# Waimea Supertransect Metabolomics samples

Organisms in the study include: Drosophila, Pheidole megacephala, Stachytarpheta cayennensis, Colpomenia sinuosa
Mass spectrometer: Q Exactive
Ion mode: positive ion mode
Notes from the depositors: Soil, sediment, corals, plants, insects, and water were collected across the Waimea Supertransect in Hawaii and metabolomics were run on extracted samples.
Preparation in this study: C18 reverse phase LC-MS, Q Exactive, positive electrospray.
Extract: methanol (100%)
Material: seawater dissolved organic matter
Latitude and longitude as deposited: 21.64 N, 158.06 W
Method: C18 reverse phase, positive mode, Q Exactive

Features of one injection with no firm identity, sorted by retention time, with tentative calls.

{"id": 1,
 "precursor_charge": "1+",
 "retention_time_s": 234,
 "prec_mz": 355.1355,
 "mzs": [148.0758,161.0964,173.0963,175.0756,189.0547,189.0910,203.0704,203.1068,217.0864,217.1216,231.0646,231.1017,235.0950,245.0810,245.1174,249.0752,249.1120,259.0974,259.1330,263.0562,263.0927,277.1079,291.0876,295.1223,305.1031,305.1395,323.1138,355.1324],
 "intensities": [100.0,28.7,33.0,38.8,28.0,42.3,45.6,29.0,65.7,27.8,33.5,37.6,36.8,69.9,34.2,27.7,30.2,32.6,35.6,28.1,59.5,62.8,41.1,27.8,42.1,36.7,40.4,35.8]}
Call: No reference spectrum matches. No confident formula.

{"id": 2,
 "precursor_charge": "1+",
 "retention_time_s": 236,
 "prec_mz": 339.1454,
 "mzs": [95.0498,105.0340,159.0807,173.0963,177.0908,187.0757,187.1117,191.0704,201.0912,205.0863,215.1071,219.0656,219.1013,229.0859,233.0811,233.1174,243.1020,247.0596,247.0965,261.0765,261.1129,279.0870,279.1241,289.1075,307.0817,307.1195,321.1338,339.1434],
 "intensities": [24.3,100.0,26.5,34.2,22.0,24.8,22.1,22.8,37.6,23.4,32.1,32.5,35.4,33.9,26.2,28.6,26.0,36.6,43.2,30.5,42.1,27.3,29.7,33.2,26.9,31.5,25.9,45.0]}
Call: Likely formula C17H22O7 ([M+H]+, ion C17H23O7+). Confidence 0.85.
Assigned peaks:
95.0498 C6H7O+
105.0340 C7H5O+
159.0807 C11H11O+ (C6H12O6 lost)
173.0963 C12H13O+ (C5H10O6 lost)
177.0908 C11H13O2+ (C6H10O5 lost)
187.0757 C12H11O2+ (C5H12O5 lost)
187.1117 C13H15O+ (C4H8O6 lost)
191.0704 C11H11O3+ (C6H12O4 lost)
201.0912 C13H13O2+ (C4H10O5 lost)
205.0863 C12H13O3+ (C5H10O4 lost)
215.1071 C14H15O2+ (C3H8O5 lost)
219.0656 C12H11O4+ (C5H12O3 lost)
219.1013 C13H15O3+ (C4H8O4 lost)
229.0859 C14H13O3+ (C3H10O4 lost)
233.0811 C13H13O4+ (C4H10O3 lost)
233.1174 C14H17O3+ (C3H6O4 lost)
243.1020 C15H15O3+ (C2H8O4 lost)
247.0965 C14H15O4+ (C3H8O3 lost)
261.0765 C14H13O5+ (C3H10O2 lost)
261.1129 C15H17O4+ (C2H6O3 lost)
279.0870 C14H15O6+ (C3H8O lost)
279.1241 C15H19O5+ (C2H4O2 lost)
289.1075 C16H17O5+ (CH6O2 lost)
307.1195 C16H19O6+ (CH4O lost)
321.1338 C17H21O6+ (H2O lost)
339.1434 C17H23O7+ (precursor)

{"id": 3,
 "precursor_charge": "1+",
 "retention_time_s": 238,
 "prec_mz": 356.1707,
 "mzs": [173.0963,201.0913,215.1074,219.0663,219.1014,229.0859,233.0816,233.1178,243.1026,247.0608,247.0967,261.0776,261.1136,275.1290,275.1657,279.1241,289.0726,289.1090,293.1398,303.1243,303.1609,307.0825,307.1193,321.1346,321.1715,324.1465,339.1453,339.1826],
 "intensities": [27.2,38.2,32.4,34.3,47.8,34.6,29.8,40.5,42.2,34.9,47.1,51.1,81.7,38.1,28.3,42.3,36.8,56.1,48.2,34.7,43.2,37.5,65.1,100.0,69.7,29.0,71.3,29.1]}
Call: Likely calcium adduct ion: CaC13H32O8+. Confidence 0.91.

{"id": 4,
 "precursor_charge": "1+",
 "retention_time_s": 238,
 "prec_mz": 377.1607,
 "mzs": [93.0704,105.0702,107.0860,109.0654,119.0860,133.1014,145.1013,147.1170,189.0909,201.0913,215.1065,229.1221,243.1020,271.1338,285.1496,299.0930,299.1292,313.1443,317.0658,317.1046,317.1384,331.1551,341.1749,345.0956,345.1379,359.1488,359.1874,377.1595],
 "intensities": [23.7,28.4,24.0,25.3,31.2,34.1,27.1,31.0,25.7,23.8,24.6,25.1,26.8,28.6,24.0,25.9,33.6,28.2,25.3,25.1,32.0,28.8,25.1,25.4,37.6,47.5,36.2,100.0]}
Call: Ion formula probably C20H25O7+. Confidence 0.84.
Assigned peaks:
93.0704 C7H9+
105.0702 C8H9+
107.0860 C8H11+
109.0654 C7H9O+
119.0860 C9H11+
133.1014 C10H13+
145.1013 C11H13+
147.1170 C11H15+
189.0909 C12H13O2+ (C8H12O5 lost)
201.0913 C13H13O2+ (C7H12O5 lost)
215.1065 C14H15O2+ (C6H10O5 lost)
229.1221 C15H17O2+ (C5H8O5 lost)
243.1020 C15H15O3+ (C5H10O4 lost)
271.1338 C17H19O3+ (C3H6O4 lost)
285.1496 C18H21O3+ (C2H4O4 lost)
299.0930 C17H15O5+ (C3H10O2 lost)
299.1292 C18H19O4+ (C2H6O3 lost)
313.1443 C19H21O4+ (CH2O2 + H2O lost)
317.1046 C17H17O6+ (C3H8O lost)
317.1384 C18H21O5+ (C2H4O2 lost)
331.1551 C19H23O5+ (CH2O2 lost)
359.1488 C20H23O6+ (H2O lost)
377.1595 C20H25O7+ (precursor)

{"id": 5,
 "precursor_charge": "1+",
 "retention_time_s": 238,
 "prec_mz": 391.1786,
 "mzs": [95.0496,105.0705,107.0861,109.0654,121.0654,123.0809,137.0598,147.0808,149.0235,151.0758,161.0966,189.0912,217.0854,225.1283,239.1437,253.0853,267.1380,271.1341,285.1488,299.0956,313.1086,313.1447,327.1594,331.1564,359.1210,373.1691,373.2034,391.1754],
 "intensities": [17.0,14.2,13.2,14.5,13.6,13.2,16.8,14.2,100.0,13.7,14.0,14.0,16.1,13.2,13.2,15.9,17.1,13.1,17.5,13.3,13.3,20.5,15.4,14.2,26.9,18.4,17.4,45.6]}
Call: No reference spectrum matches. No confident formula. Neutral losses: H2O to 373.1691. Fragments with one fitting formula: 109.0654 C7H9O+, 107.0861 C8H11+, 105.0705 C8H9+.

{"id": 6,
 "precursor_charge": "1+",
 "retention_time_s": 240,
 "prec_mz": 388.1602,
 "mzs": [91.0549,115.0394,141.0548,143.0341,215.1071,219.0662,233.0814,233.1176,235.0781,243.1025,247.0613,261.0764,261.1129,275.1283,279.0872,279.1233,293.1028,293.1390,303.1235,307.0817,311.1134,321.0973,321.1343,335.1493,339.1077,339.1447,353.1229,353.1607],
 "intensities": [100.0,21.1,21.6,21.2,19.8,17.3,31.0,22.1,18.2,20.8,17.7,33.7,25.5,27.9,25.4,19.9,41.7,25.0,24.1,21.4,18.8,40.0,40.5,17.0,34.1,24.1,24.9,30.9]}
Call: Ion formula probably C17H26NO9+. Confidence 0.65.
Assigned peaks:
91.0549 C7H7+
115.0394 C5H7O3+
141.0548 C7H9O3+
143.0341 C6H7O4+
215.1071 C14H15O2+ (C3H11NO7 lost)
233.1176 C14H17O3+ (C3H9NO6 lost)
243.1025 C15H15O3+ (C2H11NO6 lost)
261.0764 C14H13O5+ (C3H13NO4 lost)
261.1129 C15H17O4+ (C2H9NO5 lost)
275.1283 C16H19O4+ (CH7NO5 lost)
279.0872 C14H15O6+ (C3H11NO3 lost)
279.1233 C15H19O5+ (C2H7NO4 lost)
293.1028 C15H17O6+ (C2H9NO3 lost)
293.1390 C16H21O5+ (CH5NO4 lost)
307.0817 C15H15O7+ (C2H11NO2 lost)
311.1134 C15H19O7+ (C2H7NO2 lost)
321.0973 C16H17O7+ (CH9NO2 lost)
339.1077 C16H19O8+ (CH7NO lost)
353.1229 C17H21O8+ (H2O + NH3 lost)

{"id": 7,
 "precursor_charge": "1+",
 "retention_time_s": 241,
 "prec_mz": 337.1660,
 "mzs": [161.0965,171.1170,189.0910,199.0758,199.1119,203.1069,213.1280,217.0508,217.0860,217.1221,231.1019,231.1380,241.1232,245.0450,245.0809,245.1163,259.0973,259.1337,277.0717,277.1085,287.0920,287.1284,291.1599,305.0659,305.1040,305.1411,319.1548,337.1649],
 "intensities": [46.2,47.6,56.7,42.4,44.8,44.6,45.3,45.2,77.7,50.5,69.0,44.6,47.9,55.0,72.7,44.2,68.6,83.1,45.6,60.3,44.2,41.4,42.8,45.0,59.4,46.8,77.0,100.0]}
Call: Likely formula C18H24O6 ([M+H]+, ion C18H25O6+). Confidence 0.89.
Assigned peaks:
161.0965 C11H13O+ (C7H12O5 lost)
171.1170 C13H15+ (C5H10O6 lost)
189.0910 C12H13O2+ (C6H12O4 lost)
199.1119 C14H15O+ (C4H10O5 lost)
203.1069 C13H15O2+ (C5H10O4 lost)
213.1280 C15H17O+ (C3H8O5 lost)
217.0860 C13H13O3+ (C5H12O3 lost)
217.1221 C14H17O2+ (C4H8O4 lost)
231.1019 C14H15O3+ (C4H10O3 lost)
231.1380 C15H19O2+ (C3H6O4 lost)
241.1232 C16H17O2+ (C2H8O4 lost)
259.0973 C15H15O4+ (C3H10O2 lost)
259.1337 C16H19O3+ (C2H6O3 lost)
277.1085 C15H17O5+ (C3H8O lost)
287.1284 C17H19O4+ (CH6O2 lost)
291.1599 C17H23O4+ (CH2O2 lost)
305.1411 C17H21O5+ (CH4O lost)
319.1548 C18H23O5+ (H2O lost)
337.1649 C18H25O6+ (precursor)

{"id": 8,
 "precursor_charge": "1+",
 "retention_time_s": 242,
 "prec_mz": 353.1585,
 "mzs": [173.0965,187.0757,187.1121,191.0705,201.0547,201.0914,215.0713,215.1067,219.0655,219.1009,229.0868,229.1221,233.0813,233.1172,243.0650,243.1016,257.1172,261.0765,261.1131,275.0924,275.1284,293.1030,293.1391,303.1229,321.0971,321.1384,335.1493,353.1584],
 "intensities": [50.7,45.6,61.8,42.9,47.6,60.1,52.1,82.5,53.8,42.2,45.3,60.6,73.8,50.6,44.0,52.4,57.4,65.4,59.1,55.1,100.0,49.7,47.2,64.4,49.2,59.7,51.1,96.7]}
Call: Likely formula C18H24O7 ([M+H]+, ion C18H25O7+). Confidence 0.86.
Assigned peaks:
173.0965 C12H13O+ (C6H12O6 lost)
187.0757 C12H11O2+ (C6H14O5 lost)
187.1121 C13H15O+ (C5H10O6 lost)
191.0705 C11H11O3+ (C7H14O4 lost)
201.0914 C13H13O2+ (C5H12O5 lost)
215.1067 C14H15O2+ (C4H10O5 lost)
219.0655 C12H11O4+ (C6H14O3 lost)
229.1221 C15H17O2+ (C3H8O5 lost)
233.0813 C13H13O4+ (C5H12O3 lost)
233.1172 C14H17O3+ (C4H8O4 lost)
243.1016 C15H15O3+ (C3H10O4 lost)
257.1172 C16H17O3+ (C2H8O4 lost)
261.1131 C15H17O4+ (C3H8O3 lost)
275.0924 C15H15O5+ (C3H10O2 lost)
275.1284 C16H19O4+ (C2H6O3 lost)
293.1030 C15H17O6+ (C3H8O lost)
293.1391 C16H21O5+ (C2H4O2 lost)
303.1229 C17H19O5+ (CH6O2 lost)
335.1493 C18H23O6+ (H2O lost)
353.1584 C18H25O7+ (precursor)

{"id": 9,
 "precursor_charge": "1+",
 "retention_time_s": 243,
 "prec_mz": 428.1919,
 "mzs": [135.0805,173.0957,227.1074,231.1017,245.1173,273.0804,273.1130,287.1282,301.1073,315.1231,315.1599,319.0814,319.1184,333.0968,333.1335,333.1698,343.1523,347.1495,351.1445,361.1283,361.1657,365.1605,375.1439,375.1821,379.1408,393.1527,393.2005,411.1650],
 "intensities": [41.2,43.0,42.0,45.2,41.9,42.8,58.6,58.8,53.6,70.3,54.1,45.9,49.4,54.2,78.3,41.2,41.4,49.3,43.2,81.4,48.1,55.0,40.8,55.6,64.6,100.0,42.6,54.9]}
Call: Reads as metal adduct ion. Confidence 0.69.

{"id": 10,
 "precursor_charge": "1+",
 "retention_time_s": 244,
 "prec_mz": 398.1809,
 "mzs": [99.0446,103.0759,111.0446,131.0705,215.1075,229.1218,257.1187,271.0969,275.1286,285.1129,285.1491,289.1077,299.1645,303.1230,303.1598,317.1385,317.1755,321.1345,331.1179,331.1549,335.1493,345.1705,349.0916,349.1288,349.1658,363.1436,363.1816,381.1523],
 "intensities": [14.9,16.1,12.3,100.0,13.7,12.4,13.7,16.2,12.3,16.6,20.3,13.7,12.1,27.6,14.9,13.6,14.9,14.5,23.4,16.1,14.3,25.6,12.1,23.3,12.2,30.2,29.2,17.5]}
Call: Likely formula C19H24O8 ([M+NH4]+, ion C19H28NO8+). Confidence 0.90.
Assigned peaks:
99.0446 C5H7O2+
103.0759 C5H11O2+
111.0446 C6H7O2+
131.0705 C6H11O3+
215.1075 C14H15O2+ (C5H13NO6 lost)
229.1218 C15H17O2+ (C4H11NO6 lost)
257.1187 C16H17O3+ (C3H11NO5 lost)
271.0969 C16H15O4+ (C3H13NO4 lost)
275.1286 C16H19O4+ (C3H9NO4 lost)
285.1129 C17H17O4+ (C2H11NO4 lost)
285.1491 C18H21O3+ (CH7NO5 lost)
289.1077 C16H17O5+ (C3H11NO3 lost)
303.1230 C17H19O5+ (C2H9NO3 lost)
303.1598 C18H23O4+ (CH5NO4 lost)
317.1385 C18H21O5+ (CH7NO3 lost)
321.1345 C17H21O6+ (C2H7NO2 lost)
331.1179 C18H19O6+ (CH9NO2 lost)
335.1493 C18H23O6+ (CH5NO2 lost)
349.1288 C18H21O7+ (CH7NO lost)
363.1436 C19H23O7+ (H2O + NH3 lost)

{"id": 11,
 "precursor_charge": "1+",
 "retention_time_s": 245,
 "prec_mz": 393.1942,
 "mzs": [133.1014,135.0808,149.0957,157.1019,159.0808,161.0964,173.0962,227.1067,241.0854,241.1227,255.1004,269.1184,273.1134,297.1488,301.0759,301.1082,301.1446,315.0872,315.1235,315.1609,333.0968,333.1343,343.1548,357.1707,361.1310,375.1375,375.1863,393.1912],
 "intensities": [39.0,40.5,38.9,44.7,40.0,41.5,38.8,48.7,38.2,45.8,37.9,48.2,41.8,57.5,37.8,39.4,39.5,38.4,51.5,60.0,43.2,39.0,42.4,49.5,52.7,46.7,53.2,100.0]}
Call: Reads as metal adduct ion. Confidence 0.52.

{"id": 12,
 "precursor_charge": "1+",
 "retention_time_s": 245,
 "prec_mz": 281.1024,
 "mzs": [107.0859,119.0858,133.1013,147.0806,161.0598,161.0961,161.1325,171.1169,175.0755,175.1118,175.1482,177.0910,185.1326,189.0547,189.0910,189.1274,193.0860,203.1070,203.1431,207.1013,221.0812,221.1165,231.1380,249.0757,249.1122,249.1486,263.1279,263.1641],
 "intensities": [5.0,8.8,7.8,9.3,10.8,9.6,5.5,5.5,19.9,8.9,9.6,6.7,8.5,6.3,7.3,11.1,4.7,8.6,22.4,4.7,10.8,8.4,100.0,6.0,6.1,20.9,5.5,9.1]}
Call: Ion formula probably C14H17O6+. A better scan would help confirm this. Much of the strong signal is not assigned to this ion.

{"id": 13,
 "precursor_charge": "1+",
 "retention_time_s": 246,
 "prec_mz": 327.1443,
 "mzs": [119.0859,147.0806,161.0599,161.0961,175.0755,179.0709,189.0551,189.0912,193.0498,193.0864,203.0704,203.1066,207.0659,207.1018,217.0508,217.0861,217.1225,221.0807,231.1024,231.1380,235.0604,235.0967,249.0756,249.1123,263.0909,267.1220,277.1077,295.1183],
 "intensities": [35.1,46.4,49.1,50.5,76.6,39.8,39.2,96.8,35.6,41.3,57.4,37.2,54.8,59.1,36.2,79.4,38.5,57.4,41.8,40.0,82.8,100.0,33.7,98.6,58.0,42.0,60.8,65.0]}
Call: Likely calcium adduct ion: CaC13H28O5Na+. Confidence 0.71.

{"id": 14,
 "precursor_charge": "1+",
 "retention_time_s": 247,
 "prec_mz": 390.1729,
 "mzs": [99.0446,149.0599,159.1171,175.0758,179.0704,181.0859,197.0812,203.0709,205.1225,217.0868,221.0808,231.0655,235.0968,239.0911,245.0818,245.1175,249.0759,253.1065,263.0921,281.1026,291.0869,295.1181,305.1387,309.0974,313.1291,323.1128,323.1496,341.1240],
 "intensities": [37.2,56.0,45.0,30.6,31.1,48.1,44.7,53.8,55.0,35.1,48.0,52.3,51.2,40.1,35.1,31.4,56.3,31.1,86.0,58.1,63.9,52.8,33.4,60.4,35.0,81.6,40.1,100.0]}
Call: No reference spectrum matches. No confident formula. Fragments with one fitting formula: 159.1171 C12H15+, 99.0446 C5H7O2+.

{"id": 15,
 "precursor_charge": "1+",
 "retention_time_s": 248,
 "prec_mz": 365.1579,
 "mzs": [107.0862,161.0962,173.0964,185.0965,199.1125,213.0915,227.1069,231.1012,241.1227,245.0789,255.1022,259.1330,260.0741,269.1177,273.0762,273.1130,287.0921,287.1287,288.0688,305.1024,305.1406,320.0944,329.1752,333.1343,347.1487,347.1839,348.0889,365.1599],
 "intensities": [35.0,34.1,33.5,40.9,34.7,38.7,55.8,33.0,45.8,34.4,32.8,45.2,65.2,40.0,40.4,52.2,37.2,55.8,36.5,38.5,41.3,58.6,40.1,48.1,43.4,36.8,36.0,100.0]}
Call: Likely formula C19H24O7 ([M+H]+, ion C19H25O7+). Confidence 0.80.
Assigned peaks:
107.0862 C8H11+
161.0962 C11H13O+
173.0964 C12H13O+ (C7H12O6 lost)
185.0965 C13H13O+ (C6H12O6 lost)
199.1125 C14H15O+ (C5H10O6 lost)
213.0915 C14H13O2+ (C5H12O5 lost)
227.1069 C15H15O2+ (C4H10O5 lost)
231.1012 C14H15O3+ (C5H10O4 lost)
241.1227 C16H17O2+ (C3H8O5 lost)
255.1022 C16H15O3+ (C3H10O4 lost)
259.1330 C16H19O3+ (C3H6O4 lost)
269.1177 C17H17O3+ (C2H8O4 lost)
273.1130 C16H17O4+ (C3H8O3 lost)
287.0921 C16H15O5+ (C3H10O2 lost)
287.1287 C17H19O4+ (C2H6O3 lost)
305.1024 C16H17O6+ (C3H8O lost)
305.1406 C17H21O5+ (C2H4O2 lost)
333.1343 C18H21O6+ (CH4O lost)
347.1487 C19H23O6+ (H2O lost)
365.1599 C19H25O7+ (precursor)

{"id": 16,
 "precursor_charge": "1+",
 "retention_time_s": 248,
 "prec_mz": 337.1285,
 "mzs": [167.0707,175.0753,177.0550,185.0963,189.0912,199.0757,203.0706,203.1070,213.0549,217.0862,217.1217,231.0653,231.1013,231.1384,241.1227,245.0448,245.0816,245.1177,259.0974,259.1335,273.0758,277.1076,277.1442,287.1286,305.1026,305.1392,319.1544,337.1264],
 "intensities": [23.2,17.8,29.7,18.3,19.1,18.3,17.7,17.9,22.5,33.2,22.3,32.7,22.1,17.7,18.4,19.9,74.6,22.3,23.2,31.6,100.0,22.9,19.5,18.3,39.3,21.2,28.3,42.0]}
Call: Likely formula C17H20O7 ([M+H]+, ion C17H21O7+). Confidence 0.78.
Assigned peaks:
167.0707 C9H11O3+ (C8H10O4 lost)
175.0753 C11H11O2+ (C6H10O5 lost)
177.0550 C10H9O3+ (C7H12O4 lost)
185.0963 C13H13O+ (C4H8O6 lost)
189.0912 C12H13O2+ (C5H8O5 lost)
199.0757 C13H11O2+ (C4H10O5 lost)
203.0706 C12H11O3+ (C5H10O4 lost)
203.1070 C13H15O2+ (C4H6O5 lost)
217.0862 C13H13O3+ (C4H8O4 lost)
231.0653 C13H11O4+ (C4H10O3 lost)
231.1013 C14H15O3+ (C3H6O4 lost)
231.1384 C15H19O2+ (C2H2O5 lost)
241.1227 C16H17O2+ (CH4O5 lost)
245.0816 C14H13O4+ (C3H8O3 lost)
245.1177 C15H17O3+ (C2H4O4 lost)
259.0974 C15H15O4+ (C2H6O3 lost)
259.1335 C16H19O3+ (CH2O4 lost)
273.0758 C15H13O5+ (C2H8O2 lost)
277.1076 C15H17O5+ (C2H4O2 lost)
305.1026 C16H17O6+ (CH4O lost)
337.1264 C17H21O7+ (precursor)

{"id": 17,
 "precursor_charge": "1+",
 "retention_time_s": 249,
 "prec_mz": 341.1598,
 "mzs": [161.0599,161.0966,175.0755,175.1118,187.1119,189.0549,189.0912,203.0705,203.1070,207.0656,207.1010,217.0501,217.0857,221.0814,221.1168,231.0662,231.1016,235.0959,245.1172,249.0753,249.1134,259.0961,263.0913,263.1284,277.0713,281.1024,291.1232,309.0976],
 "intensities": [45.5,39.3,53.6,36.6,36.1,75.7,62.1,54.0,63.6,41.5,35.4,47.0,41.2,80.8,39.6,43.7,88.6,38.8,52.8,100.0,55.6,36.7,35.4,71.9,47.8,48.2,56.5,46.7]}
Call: Likely formula C17H24O7 ([M+H]+, ion C17H25O7+). Confidence 0.84.
Assigned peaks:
161.0599 C10H9O2+ (C7H16O5 lost)
161.0966 C11H13O+ (C6H12O6 lost)
175.0755 C11H11O2+ (C6H14O5 lost)
175.1118 C12H15O+ (C5H10O6 lost)
187.1119 C13H15O+ (C4H10O6 lost)
189.0912 C12H13O2+ (C5H12O5 lost)
203.1070 C13H15O2+ (C4H10O5 lost)
207.0656 C11H11O4+ (C6H14O3 lost)
221.0814 C12H13O4+ (C5H12O3 lost)
221.1168 C13H17O3+ (C4H8O4 lost)
231.1016 C14H15O3+ (C3H10O4 lost)
245.1172 C15H17O3+ (C2H8O4 lost)
249.1134 C14H17O4+ (C3H8O3 lost)
259.0961 C15H15O4+ (C2H10O3 lost)
263.0913 C14H15O5+ (C3H10O2 lost)
263.1284 C15H19O4+ (C2H6O3 lost)
281.1024 C14H17O6+ (C3H8O lost)
291.1232 C16H19O5+ (CH6O2 lost)

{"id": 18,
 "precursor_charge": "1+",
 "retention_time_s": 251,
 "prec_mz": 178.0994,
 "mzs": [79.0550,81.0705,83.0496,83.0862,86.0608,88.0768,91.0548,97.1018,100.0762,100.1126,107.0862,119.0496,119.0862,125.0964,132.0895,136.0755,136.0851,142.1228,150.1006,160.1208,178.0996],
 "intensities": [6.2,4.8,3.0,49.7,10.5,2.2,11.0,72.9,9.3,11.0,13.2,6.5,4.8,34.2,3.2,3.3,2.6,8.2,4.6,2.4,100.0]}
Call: [M+H]+ of C8H16ClNO; best candidate, uncertain: 8-chlorooctanamide, NC(=O)CCCCCCCCl. Likely class: Fatty Acyls. Confidence 0.63.
Structure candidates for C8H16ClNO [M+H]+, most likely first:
0.63 8-chlorooctanamide, NC(=O)CCCCCCCCl
0.37 something else
Assigned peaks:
79.0550 C6H7+ (C2H10ClNO lost)
81.0705 C6H9+ (C2H8ClNO lost)
83.0496 C5H7O+ (C3H10ClN lost)
83.0862 C6H11+ (C2H6ClNO lost)
86.0608 C4H8NO+ (C4H9Cl lost)
97.1018 C7H13+ (CH4ClNO lost)
100.0762 C5H10NO+ (C3H7Cl lost)
100.1126 C6H14N+ (C2H3ClO lost)
142.1228 C8H16NO+ (HCl lost)
178.0996 C8H17ClNO+ (precursor)

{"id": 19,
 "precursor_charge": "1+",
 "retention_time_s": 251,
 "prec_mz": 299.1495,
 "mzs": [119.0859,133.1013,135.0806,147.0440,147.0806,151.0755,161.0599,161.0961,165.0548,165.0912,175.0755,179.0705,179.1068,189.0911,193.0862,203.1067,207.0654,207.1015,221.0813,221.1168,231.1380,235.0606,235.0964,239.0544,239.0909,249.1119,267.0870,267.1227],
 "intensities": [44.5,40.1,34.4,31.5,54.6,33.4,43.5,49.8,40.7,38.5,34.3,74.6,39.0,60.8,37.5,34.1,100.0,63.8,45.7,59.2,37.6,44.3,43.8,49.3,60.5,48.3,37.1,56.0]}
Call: Likely formula C15H22O6 ([M+H]+, ion C15H23O6+). Confidence 0.85.
Assigned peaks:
119.0859 C9H11+ (C6H12O6 lost)
133.1013 C10H13+ (C5H10O6 lost)
135.0806 C9H11O+ (C6H12O5 lost)
147.0440 C9H7O2+ (C6H16O4 lost)
147.0806 C10H11O+ (C5H12O5 lost)
151.0755 C9H11O2+ (C6H12O4 lost)
161.0599 C10H9O2+ (C5H14O4 lost)
161.0961 C11H13O+ (C4H10O5 lost)
165.0548 C9H9O3+ (C6H14O3 lost)
165.0912 C10H13O2+ (C5H10O4 lost)
179.0705 C10H11O3+ (C5H12O3 lost)
179.1068 C11H15O2+ (C4H8O4 lost)
189.0911 C12H13O2+ (C3H10O4 lost)
193.0862 C11H13O3+ (C4H10O3 lost)
203.1067 C13H15O2+ (C2H8O4 lost)
207.1015 C12H15O3+ (C3H8O3 lost)
221.0813 C12H13O4+ (C3H10O2 lost)
221.1168 C13H17O3+ (C2H6O3 lost)
235.0964 C13H15O4+ (C2H8O2 lost)
239.0909 C12H15O5+ (C3H8O lost)
249.1119 C14H17O4+ (CH6O2 lost)
267.1227 C14H19O5+ (CH4O lost)
